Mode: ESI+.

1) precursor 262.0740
[[170.081,1000] (C8H12NO3+ (C2H4O2S lost)), [216.069,337] (C9H14NO3S+ (CH2O2 lost)), [202.053,251] (C8H12NO3S+ (C2H4O2 lost)), [171.085,123], [262.074,118] (C10H16NO5S+ (precursor)), [174.058,109] (C7H12NO2S+ (C3H4O3 lost)), [217.075,46], [170.061,37], [130.034,36], [218.051,33]]
Interpretation: Ion formula probably C10H16NO5S+. Confidence 0.75. Elutes at 2.7 min.

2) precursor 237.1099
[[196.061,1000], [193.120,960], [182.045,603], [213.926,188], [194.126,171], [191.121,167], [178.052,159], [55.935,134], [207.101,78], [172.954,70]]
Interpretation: The ion is C11H18NaO4+. A better scan would help confirm this. Some main peaks are unassigned, so the spectrum may be mixed. Elutes at 2.8 min.

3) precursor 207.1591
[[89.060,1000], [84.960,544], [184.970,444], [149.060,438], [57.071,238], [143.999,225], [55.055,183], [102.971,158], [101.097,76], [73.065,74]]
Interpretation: The ion is C10H23O4+. A better scan would help confirm this. Some main peaks are unassigned, so the spectrum may be mixed. Elutes at 2.8 min.

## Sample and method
Source: Mus musculus
MS platform: Q-Exactive
Preparation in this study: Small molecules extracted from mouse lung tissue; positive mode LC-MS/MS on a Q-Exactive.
Treatment: intermittent hypoxia/hypercapnia (IHH)
Time: 4 weeks
Medium: high-fat diet
Method: positive mode LC-MS/MS, Q-Exactive
Genotype: LDLR knockout
Latitude and longitude as deposited: 32.84 N, 117.26 W
Setting: In chamber
Material: lung tissue
Study: Mouse Lung Tissue Extract
MassIVE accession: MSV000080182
